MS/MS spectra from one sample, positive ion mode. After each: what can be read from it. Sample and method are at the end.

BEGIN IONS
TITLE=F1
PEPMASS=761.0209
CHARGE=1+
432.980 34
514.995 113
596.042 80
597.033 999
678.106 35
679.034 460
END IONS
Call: Probably not a sample metabolite as such: salt cluster ion, C18H27O18Na10+. A better scan would help confirm this. Elutes at 161 s.

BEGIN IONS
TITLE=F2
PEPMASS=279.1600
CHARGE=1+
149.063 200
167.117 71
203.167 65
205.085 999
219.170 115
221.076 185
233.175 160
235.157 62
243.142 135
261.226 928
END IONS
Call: Likely formula C16H22O4 ([M+H]+, ion C16H23O4+). Elutes at 111 s.

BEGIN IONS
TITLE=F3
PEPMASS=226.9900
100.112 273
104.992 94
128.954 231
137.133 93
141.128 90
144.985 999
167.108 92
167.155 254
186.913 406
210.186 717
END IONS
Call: Likely inorganic or metal-containing ion. A better scan would help confirm this. Elutes at 171 s.

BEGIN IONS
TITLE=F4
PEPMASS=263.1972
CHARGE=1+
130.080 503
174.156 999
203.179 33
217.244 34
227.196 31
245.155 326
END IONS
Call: Composition C12H27N2O4+; not identified further. A better scan would help confirm this. Elutes at 183 s.

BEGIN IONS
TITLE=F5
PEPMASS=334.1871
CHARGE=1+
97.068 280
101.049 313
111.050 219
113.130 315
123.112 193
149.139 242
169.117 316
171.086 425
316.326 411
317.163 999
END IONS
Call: Tentative composition C15H28NO7+. A better scan would help confirm this. Some main peaks are unassigned, so the spectrum may be mixed. Elutes at 115 s.

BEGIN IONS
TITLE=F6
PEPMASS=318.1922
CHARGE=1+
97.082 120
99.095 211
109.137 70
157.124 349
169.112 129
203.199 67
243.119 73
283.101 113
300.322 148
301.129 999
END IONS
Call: Composition C15H28NO6+; not identified further. A better scan would help confirm this. Some main peaks are unassigned, so the spectrum may be mixed. Elutes at 93 s.

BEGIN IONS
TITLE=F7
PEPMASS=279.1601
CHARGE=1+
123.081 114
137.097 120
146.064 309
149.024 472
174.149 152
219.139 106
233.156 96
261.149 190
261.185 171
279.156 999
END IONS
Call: Likely formula C16H22O4 ([M+H]+, ion C16H23O4+). Elutes at 195 s.
Peak formulas, by exact mass: 123.081 C8H11O+ | 137.097 C9H13O+ | 149.024 C8H5O3+ | 219.139 C14H19O2+ | 233.156 C15H21O2+ | 261.149 C16H21O3+

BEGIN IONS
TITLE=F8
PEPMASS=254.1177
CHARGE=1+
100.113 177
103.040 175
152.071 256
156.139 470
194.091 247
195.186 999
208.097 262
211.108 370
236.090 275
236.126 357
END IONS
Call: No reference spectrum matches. No formula scored well. By mass alone: 103.040 C4H7O3+, 100.113 C6H14N+. Elutes at 134 s.

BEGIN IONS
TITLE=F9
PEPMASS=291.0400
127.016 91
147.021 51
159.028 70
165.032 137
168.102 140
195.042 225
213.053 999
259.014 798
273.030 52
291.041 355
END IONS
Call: Likely metal adduct ion. Elutes at 148 s.

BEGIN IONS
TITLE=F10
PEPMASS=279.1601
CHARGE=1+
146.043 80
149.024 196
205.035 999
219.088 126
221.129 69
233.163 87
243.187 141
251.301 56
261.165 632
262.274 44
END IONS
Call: Composition C16H23O4+; not identified further. A better scan would help confirm this. Some main peaks are unassigned, so the spectrum may be mixed. Elutes at 196 s.

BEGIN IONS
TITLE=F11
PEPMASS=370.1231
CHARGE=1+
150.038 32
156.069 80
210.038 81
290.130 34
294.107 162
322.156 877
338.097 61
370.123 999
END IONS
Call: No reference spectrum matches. Ranked ion formulas (unconfirmed): C16H21FN3O4S+ (100% of fragment height); C19H20N3O3S+ (100% of fragment height). Top candidate: [M+H]+ of C16H20FN3O4S. If C16H21FN3O4S+: fragment formulas: 338.097 C15H17FN3O3S+, 322.156 C16H21FN3O3+, 294.107 C14H17FN3OS+. Elutes at 199 s.

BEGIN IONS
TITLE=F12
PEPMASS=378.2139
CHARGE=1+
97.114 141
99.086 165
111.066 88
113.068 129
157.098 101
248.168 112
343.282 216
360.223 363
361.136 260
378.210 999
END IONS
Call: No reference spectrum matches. No formula scored well. By mass alone: 111.066 C4H7N4+. Elutes at 96 s.

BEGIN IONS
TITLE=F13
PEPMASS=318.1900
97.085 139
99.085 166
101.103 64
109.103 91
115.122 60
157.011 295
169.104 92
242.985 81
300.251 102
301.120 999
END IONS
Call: Composition C15H28NO6+; not identified further. A better scan would help confirm this. Some main peaks are unassigned, so the spectrum may be mixed. Elutes at 68 s.

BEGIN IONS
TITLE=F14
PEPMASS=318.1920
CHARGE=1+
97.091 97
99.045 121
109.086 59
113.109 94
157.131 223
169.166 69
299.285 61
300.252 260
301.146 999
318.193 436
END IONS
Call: Composition C15H28NO6+; not identified further. A better scan would help confirm this. Elutes at 199 s.

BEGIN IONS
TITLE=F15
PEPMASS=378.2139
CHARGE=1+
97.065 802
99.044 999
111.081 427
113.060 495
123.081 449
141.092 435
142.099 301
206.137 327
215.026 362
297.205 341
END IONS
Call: Tentative composition C17H32NO8+. A better scan would help confirm this. Elutes at 95 s.
Peak formulas, by exact mass: 97.065 C6H9O+ | 99.044 C5H7O2+ | 111.081 C7H11O+ | 113.060 C6H9O2+ | 123.081 C8H11O+ | 141.092 C8H13O2+

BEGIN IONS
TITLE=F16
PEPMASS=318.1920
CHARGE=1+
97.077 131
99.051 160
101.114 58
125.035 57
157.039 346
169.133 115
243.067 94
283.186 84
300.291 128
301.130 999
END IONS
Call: Composition C15H28NO6+; not identified further. A better scan would help confirm this. Some main peaks are unassigned, so the spectrum may be mixed. Elutes at 105 s.

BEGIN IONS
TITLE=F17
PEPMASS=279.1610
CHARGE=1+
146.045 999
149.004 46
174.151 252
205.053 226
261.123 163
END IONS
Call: Composition C16H23O4+; not identified further. A better scan would help confirm this. Some main peaks are unassigned, so the spectrum may be mixed. Elutes at 187 s.

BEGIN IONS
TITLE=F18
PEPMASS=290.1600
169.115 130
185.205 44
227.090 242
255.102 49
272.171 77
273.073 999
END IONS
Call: Composition C13H24NO6+; not identified further. A better scan would help confirm this. Some main peaks are unassigned, so the spectrum may be mixed. Elutes at 75 s.

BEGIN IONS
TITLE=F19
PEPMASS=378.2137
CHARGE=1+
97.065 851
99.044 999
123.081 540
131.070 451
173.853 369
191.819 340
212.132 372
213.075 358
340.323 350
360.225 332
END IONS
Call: Tentative composition C17H32NO8+. A better scan would help confirm this. Elutes at 120 s.
Peak formulas, by exact mass: 97.065 C6H9O+ | 99.044 C5H7O2+ | 123.081 C8H11O+ | 131.070 C6H11O3+

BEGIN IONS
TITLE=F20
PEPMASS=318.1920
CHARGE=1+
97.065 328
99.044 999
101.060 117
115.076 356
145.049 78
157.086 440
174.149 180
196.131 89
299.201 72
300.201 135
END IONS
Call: Tentative composition C15H28NO6+. Elutes at 197 s.
Peak formulas, by exact mass: 97.065 C6H9O+ | 99.044 C5H7O2+ | 101.060 C5H9O2+ | 115.076 C6H11O2+ | 145.049 C6H9O4+ | 157.086 C8H13O3+ | 174.149 C9H20NO2+

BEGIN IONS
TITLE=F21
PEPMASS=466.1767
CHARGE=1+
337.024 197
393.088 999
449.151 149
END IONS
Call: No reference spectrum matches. No formula scored well. Mass differences fit NH3 to 449.151. Elutes at 183 s.

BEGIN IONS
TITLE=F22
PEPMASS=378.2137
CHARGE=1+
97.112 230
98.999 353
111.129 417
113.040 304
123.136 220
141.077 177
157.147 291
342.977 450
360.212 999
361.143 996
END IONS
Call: Tentative composition C17H32NO8+. A better scan would help confirm this. Elutes at 71 s.

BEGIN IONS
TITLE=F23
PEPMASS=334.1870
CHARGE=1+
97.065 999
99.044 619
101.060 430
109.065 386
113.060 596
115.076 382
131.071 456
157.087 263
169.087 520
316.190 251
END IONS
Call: Likely formula C15H24O7 ([M+NH4]+, ion C15H28NO7+). A better scan would help confirm this. Elutes at 128 s.
Peak formulas, by exact mass: 97.065 C6H9O+ | 99.044 C5H7O2+ | 101.060 C5H9O2+ | 109.065 C7H9O+ | 113.060 C6H9O2+ | 115.076 C6H11O2+ | 131.071 C6H11O3+ | 157.087 C8H13O3+ | 169.087 C9H13O3+

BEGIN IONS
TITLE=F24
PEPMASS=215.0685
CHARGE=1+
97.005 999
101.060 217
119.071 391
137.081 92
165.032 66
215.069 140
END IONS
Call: Tentative composition C6H16O6P+. Likely class: Organic phosphonic acids and derivatives. Elutes at 141 s.
Peak formulas, by exact mass: 97.005 CH6O3P+ | 101.060 C5H9O2+ | 119.071 C5H11O3+ | 165.032 C5H10O4P+ | 215.069 precursor

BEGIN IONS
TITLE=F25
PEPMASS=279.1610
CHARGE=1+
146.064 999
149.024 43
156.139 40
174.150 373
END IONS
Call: Composition C16H23O4+; not identified further. A better scan would help confirm this. Some main peaks are unassigned, so the spectrum may be mixed. Elutes at 186 s.

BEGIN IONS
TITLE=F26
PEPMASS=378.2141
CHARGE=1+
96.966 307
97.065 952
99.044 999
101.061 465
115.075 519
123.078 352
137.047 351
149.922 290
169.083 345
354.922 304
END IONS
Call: Tentative composition C18H28N5O4+. A better scan would help confirm this. Elutes at 107 s.
Peak formulas, by exact mass: 97.065 C6H9O+ | 99.044 C5H7O2+ | 101.061 C5H9O2+ | 115.075 C6H11O2+ | 123.078 C3H11N2O3+

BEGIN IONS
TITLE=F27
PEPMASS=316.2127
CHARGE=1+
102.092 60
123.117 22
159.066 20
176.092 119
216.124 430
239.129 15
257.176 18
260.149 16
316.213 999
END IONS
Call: Tentatively COC(=O)CCC(=O)OCCN1C(C)(C)CC(O)CC1(C)C (C16H29NO5, [M+H]+). Elutes at 192 s.
Candidates for C16H29NO5 [M+H]+, with the chance of each: 0.63 COC(=O)CCC(=O)OCCN1C(C)(C)CC(O)CC1(C)C | 0.06 C=C(CC(=O)OC)OOCCN1C(C)(C)CC(O)CC1(C)C | 0.03 COC(=O)CCC(=O)OCCN1C(C)(C)CCC(O)C1(C)C | 0.28 other
Peak formulas, by exact mass: 102.092 C5H12NO+ | 123.117 C9H15+ | 159.066 C7H11O4+ | 176.092 C7H14NO4+ | 216.124 C10H18NO4+ | 257.176 C14H25O4+ | 316.213 precursor

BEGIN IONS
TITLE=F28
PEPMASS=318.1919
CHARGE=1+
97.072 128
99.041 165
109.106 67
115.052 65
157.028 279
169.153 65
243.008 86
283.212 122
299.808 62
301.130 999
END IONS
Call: Composition C15H28NO6+; not identified further. A better scan would help confirm this. Some main peaks are unassigned, so the spectrum may be mixed. Elutes at 118 s.

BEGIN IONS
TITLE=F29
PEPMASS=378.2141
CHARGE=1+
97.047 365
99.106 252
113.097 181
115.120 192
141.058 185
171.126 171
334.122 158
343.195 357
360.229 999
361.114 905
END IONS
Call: Tentative composition C18H28N5O4+. A better scan would help confirm this. Elutes at 109 s.

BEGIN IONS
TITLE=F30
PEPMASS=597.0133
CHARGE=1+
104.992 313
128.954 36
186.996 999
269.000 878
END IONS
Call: Probably not a sample metabolite as such: salt cluster ion, C14H21O14Na8+. Elutes at 169 s.

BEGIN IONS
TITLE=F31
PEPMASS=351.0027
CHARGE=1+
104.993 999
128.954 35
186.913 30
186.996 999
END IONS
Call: Probably not a sample metabolite as such: salt cluster ion, C8H12O8Na5+. Elutes at 169 s.

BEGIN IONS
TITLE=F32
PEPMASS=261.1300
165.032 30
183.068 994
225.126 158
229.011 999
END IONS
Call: Tentative composition C10H22NaO6+. Another ion of the same compound would help confirm this. Some main peaks are unassigned, so the spectrum may be mixed. Elutes at 153 s.

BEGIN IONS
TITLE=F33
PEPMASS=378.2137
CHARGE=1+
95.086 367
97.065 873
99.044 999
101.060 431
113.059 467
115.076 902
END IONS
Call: Tentative composition C17H32NO8+. A better scan would help confirm this. Elutes at 70 s.
Peak formulas, by exact mass: 95.086 C7H11+ | 97.065 C6H9O+ | 99.044 C5H7O2+ | 101.060 C5H9O2+ | 113.059 C6H9O2+ | 115.076 C6H11O2+

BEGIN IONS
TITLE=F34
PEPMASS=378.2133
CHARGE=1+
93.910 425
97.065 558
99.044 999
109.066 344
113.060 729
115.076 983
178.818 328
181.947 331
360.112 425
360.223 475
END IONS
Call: Tentative composition C17H32NO8+. A better scan would help confirm this. Elutes at 82 s.
Peak formulas, by exact mass: 97.065 C6H9O+ | 99.044 C5H7O2+ | 109.066 C7H9O+ | 113.060 C6H9O2+ | 115.076 C6H11O2+

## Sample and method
Acquired on: LTQ Velos ETD
Study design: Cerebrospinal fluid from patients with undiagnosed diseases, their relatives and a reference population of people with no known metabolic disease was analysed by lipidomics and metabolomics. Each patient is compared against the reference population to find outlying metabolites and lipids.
Method: LC-MS/MS lipidomics, positive mode
Run type: pooled QC
Title: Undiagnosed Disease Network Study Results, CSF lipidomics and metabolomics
